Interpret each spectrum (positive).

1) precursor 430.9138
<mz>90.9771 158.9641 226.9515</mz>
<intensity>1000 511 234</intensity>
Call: Probably not a sample metabolite as such: salt cluster ion, C6H6O12Na7+. Confidence 0.84. Elutes at 12.9 min.

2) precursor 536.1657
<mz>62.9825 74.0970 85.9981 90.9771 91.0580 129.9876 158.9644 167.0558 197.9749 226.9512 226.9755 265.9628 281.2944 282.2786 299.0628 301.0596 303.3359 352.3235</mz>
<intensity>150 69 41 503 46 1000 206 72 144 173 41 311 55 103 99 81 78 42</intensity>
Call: Reads as siloxane background ion. A better scan would help confirm this. Confidence 0.93. Elutes at 13.1 min.

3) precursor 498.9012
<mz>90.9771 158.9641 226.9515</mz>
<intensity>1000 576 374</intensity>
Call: Probably not a sample metabolite as such: salt cluster ion, C7H3O10F6Na6+. Confidence 0.96. Elutes at 13.2 min.

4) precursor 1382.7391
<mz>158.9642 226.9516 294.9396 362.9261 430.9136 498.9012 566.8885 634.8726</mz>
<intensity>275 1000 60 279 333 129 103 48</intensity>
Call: Probably not a sample metabolite as such: salt cluster ion, C20O20F30Na11+. Confidence 0.69. Elutes at 13.1 min.

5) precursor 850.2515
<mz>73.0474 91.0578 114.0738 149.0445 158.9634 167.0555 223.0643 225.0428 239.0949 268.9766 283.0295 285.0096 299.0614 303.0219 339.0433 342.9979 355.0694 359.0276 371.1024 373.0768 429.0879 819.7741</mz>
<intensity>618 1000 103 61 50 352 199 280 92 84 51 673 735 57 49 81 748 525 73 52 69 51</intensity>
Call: Reads as siloxane background ion. Confidence 0.95. Elutes at 12.7 min.

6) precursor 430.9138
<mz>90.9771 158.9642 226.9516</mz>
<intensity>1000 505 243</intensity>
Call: Probably not a sample metabolite as such: salt cluster ion, C6H6O12Na7+. Confidence 0.84. Elutes at 13.1 min.

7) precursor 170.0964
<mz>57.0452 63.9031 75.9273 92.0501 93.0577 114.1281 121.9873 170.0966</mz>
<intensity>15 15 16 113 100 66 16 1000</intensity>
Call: The ion is C12H12N+. Likely class: Benzene and substituted derivatives. A better scan would help confirm this. Confidence 0.98. Elutes at 12.8 min.
Fragment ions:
  92.0501: C6H6N+
  93.0577: C6H7N+•
  170.0966: C12H12N+ precursor

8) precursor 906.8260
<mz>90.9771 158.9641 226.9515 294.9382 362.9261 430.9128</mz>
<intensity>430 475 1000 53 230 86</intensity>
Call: Probably not a sample metabolite as such: salt cluster ion, C13H9O22F6Na12+. A better scan would help confirm this. Confidence 0.70. Elutes at 12.9 min.

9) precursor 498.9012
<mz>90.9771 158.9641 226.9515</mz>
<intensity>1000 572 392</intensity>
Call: Probably not a sample metabolite as such: salt cluster ion, C7H3O10F6Na6+. Confidence 0.96. Elutes at 12.6 min.

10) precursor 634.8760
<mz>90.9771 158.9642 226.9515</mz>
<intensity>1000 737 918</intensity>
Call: Reads as inorganic or metal-containing ion. Confidence 0.80. Elutes at 12.8 min.

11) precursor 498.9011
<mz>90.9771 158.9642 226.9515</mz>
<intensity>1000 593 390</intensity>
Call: Probably not a sample metabolite as such: salt cluster ion, C7H3O10F6Na6+. Confidence 0.96. Elutes at 12.9 min.

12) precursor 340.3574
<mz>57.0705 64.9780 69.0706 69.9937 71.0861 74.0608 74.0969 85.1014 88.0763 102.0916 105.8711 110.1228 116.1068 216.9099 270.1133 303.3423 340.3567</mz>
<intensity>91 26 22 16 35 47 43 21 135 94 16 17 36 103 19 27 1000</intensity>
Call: Tentatively Docosanamide, CCCCCCCCCCCCCCCCCCCCCC(N)=O or a related isomer (C22H45NO, [M+H]+). Likely class: Fatty Acyls. Confidence 0.60. Elutes at 12.6 min.
Fragment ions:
  57.0705: C4H9+
  69.0706: C5H9+
  71.0861: C5H11+
  74.0608: C3H8NO+
  74.0969: C4H12N+
  85.1014: C6H13+
  88.0763: C4H10NO+
  102.0916: C5H12NO+
  116.1068: C6H14NO+
  340.3567: C22H46NO+ precursor
Possible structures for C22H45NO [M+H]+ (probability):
  Docosanamide, CCCCCCCCCCCCCCCCCCCCCC(N)=O, p=60%
  none of these, p=40%

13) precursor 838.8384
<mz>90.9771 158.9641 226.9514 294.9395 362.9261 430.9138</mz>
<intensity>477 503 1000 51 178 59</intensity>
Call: Probably not a sample metabolite as such: salt cluster ion, C12H8O20F6Na11+. A better scan would help confirm this. Confidence 0.88. Elutes at 12.9 min.

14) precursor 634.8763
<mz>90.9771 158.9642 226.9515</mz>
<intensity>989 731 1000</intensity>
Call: Reads as inorganic or metal-containing ion. Confidence 0.80. Elutes at 13.2 min.

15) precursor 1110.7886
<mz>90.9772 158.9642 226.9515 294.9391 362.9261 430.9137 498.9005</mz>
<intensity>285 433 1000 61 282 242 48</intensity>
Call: Probably not a sample metabolite as such: salt cluster ion, C16H12O28F6Na15+. Confidence 0.89. Elutes at 12.9 min.

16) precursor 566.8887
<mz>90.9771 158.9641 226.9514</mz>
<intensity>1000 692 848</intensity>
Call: Reads as inorganic or metal-containing ion. Confidence 0.80. Elutes at 12.7 min.

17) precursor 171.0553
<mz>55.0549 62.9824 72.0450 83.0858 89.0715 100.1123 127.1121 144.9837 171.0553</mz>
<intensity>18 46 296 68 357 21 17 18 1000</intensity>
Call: Low-mass fragments fit 89.0715 C3H9N2O+, 83.0858 C6H11+. Elutes at 12.6 min.

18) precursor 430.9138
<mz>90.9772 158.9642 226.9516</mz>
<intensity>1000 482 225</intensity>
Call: Probably not a sample metabolite as such: salt cluster ion, C6H6O12Na7+. Confidence 0.84. Elutes at 12.8 min.

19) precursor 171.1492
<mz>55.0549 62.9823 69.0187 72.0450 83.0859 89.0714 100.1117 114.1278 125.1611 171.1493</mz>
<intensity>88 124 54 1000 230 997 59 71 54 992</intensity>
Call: C9H19N2O+; most likely C9H18N2O as [M+H]+. No structure assigned. Confidence 0.89. Elutes at 12.8 min.
Fragment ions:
  55.0549: C4H7+
  72.0450: C3H6NO+
  83.0859: C6H11+
  89.0714: C3H9N2O+
  100.1117: C6H14N+
  114.1278: C7H16N+
  171.1493: C9H19N2O+ precursor
Possible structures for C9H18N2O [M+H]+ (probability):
  3-Cyclohexyl-1,1-dimethylurea, CN(C)C(=O)NC1CCCCC1, p=15%
  none of these, p=85%

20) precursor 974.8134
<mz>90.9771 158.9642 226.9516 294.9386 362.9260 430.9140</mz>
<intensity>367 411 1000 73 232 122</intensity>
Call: Probably not a sample metabolite as such: salt cluster ion, C14H10O24F6Na13+. Confidence 0.88. Elutes at 12.9 min.

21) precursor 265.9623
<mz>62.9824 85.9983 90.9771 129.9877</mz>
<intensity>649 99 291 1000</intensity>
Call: Reads as inorganic or metal-containing ion. Confidence 0.80. Elutes at 12.8 min.

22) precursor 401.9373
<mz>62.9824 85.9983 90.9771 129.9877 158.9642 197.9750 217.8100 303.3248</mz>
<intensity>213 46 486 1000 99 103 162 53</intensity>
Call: Reads as inorganic or metal-containing ion. Confidence 0.80. Elutes at 12.9 min.

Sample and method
MS platform: Q Exactive HF
Preparation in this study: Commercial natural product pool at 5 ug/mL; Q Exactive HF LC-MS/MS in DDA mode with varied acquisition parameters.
This injection: material: commercial natural products pool; method: DDA, Top 5; dose: 5 ug/mL
Project: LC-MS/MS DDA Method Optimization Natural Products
